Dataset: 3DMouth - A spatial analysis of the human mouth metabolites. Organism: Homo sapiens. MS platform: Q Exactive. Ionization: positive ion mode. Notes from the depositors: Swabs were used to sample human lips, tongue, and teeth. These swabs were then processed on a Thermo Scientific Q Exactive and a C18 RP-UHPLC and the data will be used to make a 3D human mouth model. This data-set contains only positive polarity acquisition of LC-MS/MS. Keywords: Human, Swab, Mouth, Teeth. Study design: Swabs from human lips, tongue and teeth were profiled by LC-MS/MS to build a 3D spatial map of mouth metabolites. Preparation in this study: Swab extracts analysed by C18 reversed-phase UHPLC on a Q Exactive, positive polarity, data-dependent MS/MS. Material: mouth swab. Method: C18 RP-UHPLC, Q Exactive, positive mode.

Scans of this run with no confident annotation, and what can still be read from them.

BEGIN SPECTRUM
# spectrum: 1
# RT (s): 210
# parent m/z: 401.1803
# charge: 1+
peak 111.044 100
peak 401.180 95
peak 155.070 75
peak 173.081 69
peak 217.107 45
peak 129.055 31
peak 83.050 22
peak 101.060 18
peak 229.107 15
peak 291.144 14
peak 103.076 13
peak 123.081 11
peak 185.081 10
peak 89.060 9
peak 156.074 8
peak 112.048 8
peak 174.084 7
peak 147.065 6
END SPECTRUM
Likely magnesium adduct ion: MgC13H33N2O8S+.

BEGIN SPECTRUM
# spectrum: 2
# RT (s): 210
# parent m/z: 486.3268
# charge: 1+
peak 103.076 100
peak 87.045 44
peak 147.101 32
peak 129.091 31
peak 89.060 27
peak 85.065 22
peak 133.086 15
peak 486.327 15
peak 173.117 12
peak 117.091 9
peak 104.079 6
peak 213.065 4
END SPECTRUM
Tentatively C=CCOCCOCCOCCOCCOCCOCCOCCOCCOCCOC (C22H44O10, [M+NH4]+).
Assigned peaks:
  m/z 486.327 precursor
  m/z 173.117 C9H17O3+
  m/z 147.101 C7H15O3+
  m/z 133.086 C6H13O3+
  m/z 129.091 C7H13O2+
  m/z 117.091 C6H13O2+
  m/z 103.076 C5H11O2+
  m/z 89.060 C4H9O2+
  m/z 87.045 C4H7O2+
  m/z 85.065 C5H9O+
Chance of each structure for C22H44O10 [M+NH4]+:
  C=CCOCCOCCOCCOCCOCCOCCOCCOCCOCCOC: 0.61
  something else: 0.39

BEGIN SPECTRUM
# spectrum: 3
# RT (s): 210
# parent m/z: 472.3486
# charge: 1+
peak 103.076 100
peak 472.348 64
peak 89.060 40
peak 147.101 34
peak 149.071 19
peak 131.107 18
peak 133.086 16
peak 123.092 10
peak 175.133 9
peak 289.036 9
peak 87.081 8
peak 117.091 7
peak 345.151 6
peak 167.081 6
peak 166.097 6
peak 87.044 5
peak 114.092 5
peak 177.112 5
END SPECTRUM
C22H50NO9+; most likely C22H46O9 as [M+NH4]+. No structure assigned. Class: Organooxygen compounds.
Assigned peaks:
  m/z 472.348 precursor
  m/z 177.112 C8H17O4+
  m/z 175.133 C9H19O3+
  m/z 147.101 C7H15O3+
  m/z 133.086 C6H13O3+
  m/z 131.107 C7H15O2+
  m/z 117.091 C6H13O2+
  m/z 103.076 C5H11O2+
  m/z 89.060 C4H9O2+
  m/z 87.081 C5H11O+
  m/z 87.044 C4H7O2+
Chance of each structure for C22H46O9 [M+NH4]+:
  CC(C)OCCOCCOCCOCCOCCOCCOCCOCCOC(C)C: 0.09
  CCC(C)COCCOCCOCCOCCOCCOCCOCCOCCOC: 0.09
  CCCCCOCCOCCOCCOCCOCCOCCOCCOCCOC: 0.07
  something else: 0.75

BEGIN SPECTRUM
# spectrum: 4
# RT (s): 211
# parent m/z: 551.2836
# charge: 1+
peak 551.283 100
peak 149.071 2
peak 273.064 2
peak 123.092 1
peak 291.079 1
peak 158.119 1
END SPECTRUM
The ion is C24H48KO11+. This ion alone may not settle the call.

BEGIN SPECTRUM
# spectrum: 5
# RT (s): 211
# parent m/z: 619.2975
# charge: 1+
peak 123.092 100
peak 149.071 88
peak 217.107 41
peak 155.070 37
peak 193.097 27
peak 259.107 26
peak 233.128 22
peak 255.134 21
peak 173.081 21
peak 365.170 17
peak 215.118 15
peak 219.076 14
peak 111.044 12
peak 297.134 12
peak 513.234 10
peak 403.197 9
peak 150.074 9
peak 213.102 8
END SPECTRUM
Tentative composition C24H54NaO12P2+. This ion alone may not settle the call.
Assigned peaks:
  m/z 365.170 C14H31NaO7P+
  m/z 111.044 C6H7O2+

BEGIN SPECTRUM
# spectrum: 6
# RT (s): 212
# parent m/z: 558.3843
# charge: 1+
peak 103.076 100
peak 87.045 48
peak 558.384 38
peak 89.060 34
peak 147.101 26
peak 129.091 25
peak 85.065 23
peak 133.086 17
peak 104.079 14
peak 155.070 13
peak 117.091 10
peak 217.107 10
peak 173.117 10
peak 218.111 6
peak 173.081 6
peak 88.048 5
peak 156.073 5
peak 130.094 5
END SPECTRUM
C26H56NO11+; most likely C26H52O11 as [M+NH4]+. No structure assigned. This scan alone may not settle the call.
Assigned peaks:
  m/z 558.384 precursor
  m/z 217.107 C10H17O5+
  m/z 173.117 C9H17O3+
  m/z 173.081 C8H13O4+
  m/z 147.101 C7H15O3+
  m/z 133.086 C6H13O3+
  m/z 129.091 C7H13O2+
  m/z 117.091 C6H13O2+
  m/z 103.076 C5H11O2+
  m/z 89.060 C4H9O2+
  m/z 87.045 C4H7O2+
  m/z 85.065 C5H9O+
Chance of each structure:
  COCCOCCOCCOCCOCCOCCOCCOCCOCCCCC(=O)OC(C)(C)C as [M+NH4]+ (in silico): 0.06
  CCCNCCOCCOCCOCCOCCOCCOCCOCCOCCOCCOCCOC as [M+H]+: 0.05
  something else: 0.89

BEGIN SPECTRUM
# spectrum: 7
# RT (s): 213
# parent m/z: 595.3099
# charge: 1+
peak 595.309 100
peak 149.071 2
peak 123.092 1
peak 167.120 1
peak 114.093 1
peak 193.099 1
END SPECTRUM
The ion is C26H52KO12+. This ion alone may not settle the call.

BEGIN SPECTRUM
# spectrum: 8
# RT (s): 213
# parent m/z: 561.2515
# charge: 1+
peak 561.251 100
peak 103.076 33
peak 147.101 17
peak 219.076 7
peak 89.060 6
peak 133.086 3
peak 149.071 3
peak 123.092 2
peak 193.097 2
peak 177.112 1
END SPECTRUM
C24H42NaO13+; most likely C24H42O13 as [M+Na]+. No structure assigned. Class: Carboxylic acids and derivatives. This ion alone may not settle the call.
Assigned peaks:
  m/z 561.251 precursor
  m/z 177.112 C8H17O4+
  m/z 147.101 C7H15O3+
  m/z 133.086 C6H13O3+
  m/z 103.076 C5H11O2+
  m/z 89.060 C4H9O2+

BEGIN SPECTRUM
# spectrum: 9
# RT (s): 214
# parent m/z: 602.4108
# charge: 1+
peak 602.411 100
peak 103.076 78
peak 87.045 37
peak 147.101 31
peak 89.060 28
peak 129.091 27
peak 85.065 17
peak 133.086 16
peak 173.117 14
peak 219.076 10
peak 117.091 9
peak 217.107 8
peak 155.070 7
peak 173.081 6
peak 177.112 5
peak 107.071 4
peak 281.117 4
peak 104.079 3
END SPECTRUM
Tentative composition C28H60NO12+.
Assigned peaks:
  m/z 602.411 precursor
  m/z 281.117 C18H17O3+
  m/z 217.107 C10H17O5+
  m/z 177.112 C8H17O4+
  m/z 173.117 C9H17O3+
  m/z 173.081 C8H13O4+
  m/z 147.101 C7H15O3+
  m/z 133.086 C6H13O3+
  m/z 129.091 C7H13O2+
  m/z 117.091 C6H13O2+
  m/z 107.071 C4H11O3+
  m/z 103.076 C5H11O2+
  m/z 89.060 C4H9O2+
  m/z 87.045 C4H7O2+
  m/z 85.065 C5H9O+
Chance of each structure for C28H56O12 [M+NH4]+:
  C=CCOCCOCCOCCOCCOCCOCCOCCOCCOCCOCCOCCOC(C)C: 0.11
  something else: 0.89

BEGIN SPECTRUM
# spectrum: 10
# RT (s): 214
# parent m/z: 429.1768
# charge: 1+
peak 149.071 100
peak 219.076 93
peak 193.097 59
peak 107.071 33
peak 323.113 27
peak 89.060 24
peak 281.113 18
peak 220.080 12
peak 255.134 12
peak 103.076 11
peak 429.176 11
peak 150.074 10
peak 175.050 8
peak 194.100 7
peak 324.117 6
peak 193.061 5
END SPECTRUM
Tentative composition C21H25N4O6+.
Assigned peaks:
  m/z 429.176 precursor
  m/z 323.113 C17H15N4O3+ (C4H10O3 lost)
  m/z 281.113 C13H17N2O5+ (C8H8N2O lost)
  m/z 219.076 C11H11N2O3+
  m/z 193.097 C10H13N2O2+
  m/z 193.061 C9H9N2O3+
  m/z 175.050 C9H7N2O2+
  m/z 149.071 C8H9N2O+
  m/z 107.071 C4H11O3+
  m/z 103.076 C5H11O2+
Chance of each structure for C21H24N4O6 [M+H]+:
  Cc1ccc(NC(=O)Nc2ccc(C)c(NC(=O)OCCOCCO)c2)cc1N=C=O (in silico): 0.14
  something else: 0.86

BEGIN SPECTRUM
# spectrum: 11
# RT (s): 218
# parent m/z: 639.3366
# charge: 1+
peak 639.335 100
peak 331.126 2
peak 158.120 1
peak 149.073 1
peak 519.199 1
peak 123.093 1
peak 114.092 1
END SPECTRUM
The ion is C28H56KO13+. This ion alone may not settle the call.

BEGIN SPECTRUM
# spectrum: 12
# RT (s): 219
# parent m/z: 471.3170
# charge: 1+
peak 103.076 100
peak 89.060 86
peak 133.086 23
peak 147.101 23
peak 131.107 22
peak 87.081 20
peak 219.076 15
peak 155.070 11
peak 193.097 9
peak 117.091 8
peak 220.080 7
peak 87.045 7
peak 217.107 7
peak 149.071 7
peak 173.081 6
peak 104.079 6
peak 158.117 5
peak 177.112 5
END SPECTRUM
Tentative composition C22H47O10+. This ion alone may not settle the call.
Assigned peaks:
  m/z 217.107 C10H17O5+
  m/z 177.112 C8H17O4+
  m/z 173.081 C8H13O4+
  m/z 147.101 C7H15O3+
  m/z 133.086 C6H13O3+
  m/z 131.107 C7H15O2+
  m/z 117.091 C6H13O2+
  m/z 103.076 C5H11O2+
  m/z 89.060 C4H9O2+
  m/z 87.081 C5H11O+
  m/z 87.045 C4H7O2+

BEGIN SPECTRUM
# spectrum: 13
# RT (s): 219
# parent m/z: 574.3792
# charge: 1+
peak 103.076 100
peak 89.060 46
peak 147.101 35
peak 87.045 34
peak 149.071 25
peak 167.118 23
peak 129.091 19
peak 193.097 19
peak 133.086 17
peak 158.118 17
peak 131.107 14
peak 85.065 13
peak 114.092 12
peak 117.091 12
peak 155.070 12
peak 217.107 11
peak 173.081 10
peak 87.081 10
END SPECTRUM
Tentative composition C26H56NO12+. This scan alone may not settle the call.
Assigned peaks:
  m/z 217.107 C10H17O5+
  m/z 173.081 C8H13O4+
  m/z 158.118 C8H16NO2+
  m/z 147.101 C7H15O3+
  m/z 133.086 C6H13O3+
  m/z 131.107 C7H15O2+
  m/z 129.091 C7H13O2+
  m/z 117.091 C6H13O2+
  m/z 103.076 C5H11O2+
  m/z 89.060 C4H9O2+
  m/z 87.081 C5H11O+
  m/z 87.045 C4H7O2+
  m/z 85.065 C5H9O+
Chance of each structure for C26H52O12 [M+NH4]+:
  C=CCOCCOCCOCCOCCOCCOCCOCCOCCOCCOCCOCCOC: 0.06
  COCCOCCOCCOCCOCCOCCOCCOCCOCCOCCOC1CCCCO1: 0.04
  something else: 0.90

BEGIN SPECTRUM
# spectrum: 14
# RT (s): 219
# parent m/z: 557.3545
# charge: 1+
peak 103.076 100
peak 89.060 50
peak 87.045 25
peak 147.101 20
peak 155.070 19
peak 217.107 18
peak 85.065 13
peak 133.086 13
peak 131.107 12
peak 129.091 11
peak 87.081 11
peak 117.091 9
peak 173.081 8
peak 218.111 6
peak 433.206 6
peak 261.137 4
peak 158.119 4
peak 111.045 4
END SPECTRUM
Tentatively C=CCOCCOCCOCCOCCOCCOCCOCCOCCOCCOCCOCCOC (C26H52O12, [M+H]+).
Assigned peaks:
  m/z 261.137 C12H21O6+
  m/z 217.107 C10H17O5+
  m/z 173.081 C8H13O4+
  m/z 147.101 C7H15O3+
  m/z 133.086 C6H13O3+
  m/z 131.107 C7H15O2+
  m/z 129.091 C7H13O2+
  m/z 117.091 C6H13O2+
  m/z 111.045 C6H7O2+
  m/z 103.076 C5H11O2+
  m/z 89.060 C4H9O2+
  m/z 87.081 C5H11O+
  m/z 87.045 C4H7O2+
  m/z 85.065 C5H9O+
Chance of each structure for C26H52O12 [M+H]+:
  C=CCOCCOCCOCCOCCOCCOCCOCCOCCOCCOCCOCCOC: 0.57
  COCCOCCOCCOCCOCCOCCOCCOCCOCCOCCOC1CCCCO1: 0.06
  C=COCCCOCCOCCOCCOCCOCCOCCOCCOCCOCCOCCOC: 0.03
  something else: 0.34

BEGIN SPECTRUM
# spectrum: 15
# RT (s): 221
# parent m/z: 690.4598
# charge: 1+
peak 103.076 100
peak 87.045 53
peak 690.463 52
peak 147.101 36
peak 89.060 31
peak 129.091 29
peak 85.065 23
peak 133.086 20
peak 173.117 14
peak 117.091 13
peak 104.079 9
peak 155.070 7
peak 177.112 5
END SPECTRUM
Tentative composition C32H68NO14+.
Assigned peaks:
  m/z 690.463 precursor
  m/z 177.112 C8H17O4+
  m/z 173.117 C9H17O3+
  m/z 147.101 C7H15O3+
  m/z 133.086 C6H13O3+
  m/z 129.091 C7H13O2+
  m/z 117.091 C6H13O2+
  m/z 103.076 C5H11O2+
  m/z 89.060 C4H9O2+
  m/z 87.045 C4H7O2+
  m/z 85.065 C5H9O+

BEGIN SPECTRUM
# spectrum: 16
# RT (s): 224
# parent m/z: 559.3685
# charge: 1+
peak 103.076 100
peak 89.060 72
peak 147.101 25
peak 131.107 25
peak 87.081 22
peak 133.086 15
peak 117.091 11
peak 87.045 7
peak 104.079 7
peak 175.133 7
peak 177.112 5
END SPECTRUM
Tentative composition C26H55O12+.
Assigned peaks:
  m/z 177.112 C8H17O4+
  m/z 175.133 C9H19O3+
  m/z 147.101 C7H15O3+
  m/z 133.086 C6H13O3+
  m/z 131.107 C7H15O2+
  m/z 117.091 C6H13O2+
  m/z 103.076 C5H11O2+
  m/z 89.060 C4H9O2+
  m/z 87.081 C5H11O+
  m/z 87.045 C4H7O2+
Chance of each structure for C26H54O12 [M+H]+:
  COCCOCCOCCOCCOCCOCCOCCOCCOCCOCCOCCOC(C)C: 0.24
  CCCOCCOCCOCCOCCOCCOCCOCCOCCOCCOCCOCCOC: 0.16
  something else: 0.60

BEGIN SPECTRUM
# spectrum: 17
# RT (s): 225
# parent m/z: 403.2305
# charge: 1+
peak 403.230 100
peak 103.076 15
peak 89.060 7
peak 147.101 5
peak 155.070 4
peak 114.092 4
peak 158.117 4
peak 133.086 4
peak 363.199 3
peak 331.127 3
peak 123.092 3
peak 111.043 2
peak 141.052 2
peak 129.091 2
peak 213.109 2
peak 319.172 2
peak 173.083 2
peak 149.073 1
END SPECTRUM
Tentative composition C18H36NaO8+.
Assigned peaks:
  m/z 403.230 precursor
  m/z 213.109 C9H18NaO4+ (C9H18O4 lost)
  m/z 173.083 C8H13O4+
  m/z 147.101 C7H15O3+
  m/z 141.052 C5H10NaO3+
  m/z 133.086 C6H13O3+
  m/z 129.091 C7H13O2+
  m/z 103.076 C5H11O2+
  m/z 89.060 C4H9O2+

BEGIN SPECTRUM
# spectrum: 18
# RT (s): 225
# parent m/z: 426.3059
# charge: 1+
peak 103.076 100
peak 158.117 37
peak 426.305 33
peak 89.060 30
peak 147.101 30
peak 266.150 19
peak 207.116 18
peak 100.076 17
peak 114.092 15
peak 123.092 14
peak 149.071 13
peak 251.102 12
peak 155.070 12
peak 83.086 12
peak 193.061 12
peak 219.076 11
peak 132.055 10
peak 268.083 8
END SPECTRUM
Tentative composition C20H44NO8+.
Assigned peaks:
  m/z 426.305 precursor
  m/z 207.116 C16H15+
  m/z 158.117 C8H16NO2+
  m/z 147.101 C7H15O3+
  m/z 114.092 C6H12NO+
  m/z 103.076 C5H11O2+
  m/z 100.076 C5H10NO+
  m/z 89.060 C4H9O2+
  m/z 83.086 C6H11+

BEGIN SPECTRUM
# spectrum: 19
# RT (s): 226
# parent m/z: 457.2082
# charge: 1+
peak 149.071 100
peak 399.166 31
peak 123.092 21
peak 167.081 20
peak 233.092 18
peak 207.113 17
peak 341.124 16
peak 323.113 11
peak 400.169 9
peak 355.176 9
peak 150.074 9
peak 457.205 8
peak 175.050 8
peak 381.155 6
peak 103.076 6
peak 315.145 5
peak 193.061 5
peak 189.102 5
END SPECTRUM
Tentative composition C20H34NaO10+. This ion alone may not settle the call. Much of the strong signal is not assigned to this ion.

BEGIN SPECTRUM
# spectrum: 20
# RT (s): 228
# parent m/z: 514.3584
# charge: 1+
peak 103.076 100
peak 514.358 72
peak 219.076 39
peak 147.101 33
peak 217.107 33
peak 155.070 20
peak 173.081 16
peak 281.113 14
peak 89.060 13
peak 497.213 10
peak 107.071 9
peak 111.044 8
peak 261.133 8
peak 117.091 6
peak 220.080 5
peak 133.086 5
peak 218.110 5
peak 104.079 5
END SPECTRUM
Tentative composition C24H52NO10+. This ion alone may not settle the call.
Assigned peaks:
  m/z 514.358 precursor
  m/z 261.133 C12H21O6+
  m/z 217.107 C10H17O5+
  m/z 173.081 C8H13O4+
  m/z 147.101 C7H15O3+
  m/z 133.086 C6H13O3+
  m/z 117.091 C6H13O2+
  m/z 111.044 C6H7O2+
  m/z 107.071 C4H11O3+
  m/z 103.076 C5H11O2+
  m/z 89.060 C4H9O2+

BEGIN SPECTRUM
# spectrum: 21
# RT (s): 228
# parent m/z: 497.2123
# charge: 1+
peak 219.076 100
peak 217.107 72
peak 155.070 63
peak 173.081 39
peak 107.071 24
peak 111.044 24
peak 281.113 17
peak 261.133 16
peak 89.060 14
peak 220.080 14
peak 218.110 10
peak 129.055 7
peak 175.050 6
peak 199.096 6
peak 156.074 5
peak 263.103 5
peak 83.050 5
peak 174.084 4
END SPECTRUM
Likely magnesium adduct ion: MgC17H37N4O9S+.

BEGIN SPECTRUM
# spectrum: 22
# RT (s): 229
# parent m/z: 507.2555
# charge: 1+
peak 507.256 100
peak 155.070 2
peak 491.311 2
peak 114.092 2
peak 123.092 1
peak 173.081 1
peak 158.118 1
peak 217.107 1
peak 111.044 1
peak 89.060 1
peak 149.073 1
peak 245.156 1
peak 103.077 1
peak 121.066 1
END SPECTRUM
C22H44KO10+; most likely C22H44O10 as [M+K]+. No structure assigned. This ion alone may not settle the call.
Assigned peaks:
  m/z 507.256 precursor
  m/z 245.156 C16H21O2+
  m/z 217.107 C10H17O5+
  m/z 173.081 C8H13O4+
  m/z 149.073 C8H14K+
  m/z 121.066 C8H9O+
  m/z 111.044 C6H7O2+
  m/z 103.077 C5H11O2+
  m/z 89.060 C4H9O2+

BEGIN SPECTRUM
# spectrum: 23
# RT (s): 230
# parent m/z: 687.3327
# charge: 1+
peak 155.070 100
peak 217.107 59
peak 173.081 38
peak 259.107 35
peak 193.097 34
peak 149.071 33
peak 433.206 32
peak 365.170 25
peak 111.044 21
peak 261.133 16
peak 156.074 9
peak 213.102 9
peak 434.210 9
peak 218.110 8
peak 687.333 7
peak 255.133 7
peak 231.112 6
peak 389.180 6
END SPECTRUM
Tentative composition C32H51N2O14+.
Assigned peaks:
  m/z 687.333 precursor
  m/z 365.170 C18H25N2O6+
  m/z 261.133 C12H21O6+
  m/z 259.107 C14H15N2O3+
  m/z 255.133 C12H19N2O4+
  m/z 231.112 C13H15N2O2+
  m/z 217.107 C10H17O5+
  m/z 213.102 C13H13N2O+
  m/z 193.097 C10H13N2O2+
  m/z 173.081 C8H13O4+
  m/z 149.071 C8H9N2O+
  m/z 111.044 C6H7O2+

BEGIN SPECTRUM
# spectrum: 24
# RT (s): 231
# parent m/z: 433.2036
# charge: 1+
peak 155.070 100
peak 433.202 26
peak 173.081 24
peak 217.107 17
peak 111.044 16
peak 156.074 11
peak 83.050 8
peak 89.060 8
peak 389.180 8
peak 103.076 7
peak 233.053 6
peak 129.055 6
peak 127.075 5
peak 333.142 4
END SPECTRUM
Tentatively 1,4,7,14,17,20-hexaoxacyclohexacosane-8,13,21,26-tetrone, O=C1CCCCC(=O)OCCOCCOC(=O)CCCCC(=O)OCCOCCO1 (C20H32O10, [M+H]+).
Assigned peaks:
  m/z 389.180 C18H29O9+ (C2H4O lost)
  m/z 233.053 C5H13O10+
  m/z 217.107 C10H17O5+
  m/z 173.081 C8H13O4+
  m/z 129.055 C6H9O3+
  m/z 127.075 C7H11O2+
  m/z 111.044 C6H7O2+
  m/z 103.076 C5H11O2+
  m/z 89.060 C4H9O2+
  m/z 83.050 C5H7O+
Chance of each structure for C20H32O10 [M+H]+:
  1,4,7,14,17,20-hexaoxacyclohexacosane-8,13,21,26-tetrone, O=C1CCCCC(=O)OCCOCCOC(=O)CCCCC(=O)OCCOCCO1: 0.65
  something else: 0.35

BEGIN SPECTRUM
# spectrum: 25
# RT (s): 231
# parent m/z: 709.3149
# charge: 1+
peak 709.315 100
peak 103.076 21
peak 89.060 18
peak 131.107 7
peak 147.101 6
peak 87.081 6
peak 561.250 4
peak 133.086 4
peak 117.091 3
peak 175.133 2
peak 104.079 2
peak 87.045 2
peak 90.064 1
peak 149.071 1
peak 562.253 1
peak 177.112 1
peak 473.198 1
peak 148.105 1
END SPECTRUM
Tentative composition C32H50N2NaO14+. This ion alone may not settle the call.
Assigned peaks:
  m/z 709.315 precursor
  m/z 177.112 C8H17O4+
  m/z 175.133 C9H19O3+
  m/z 149.071 C8H9N2O+
  m/z 147.101 C7H15O3+
  m/z 133.086 C6H13O3+
  m/z 131.107 C7H15O2+
  m/z 117.091 C6H13O2+
  m/z 103.076 C5H11O2+
  m/z 89.060 C4H9O2+
  m/z 87.081 C5H11O+
  m/z 87.045 C4H7O2+
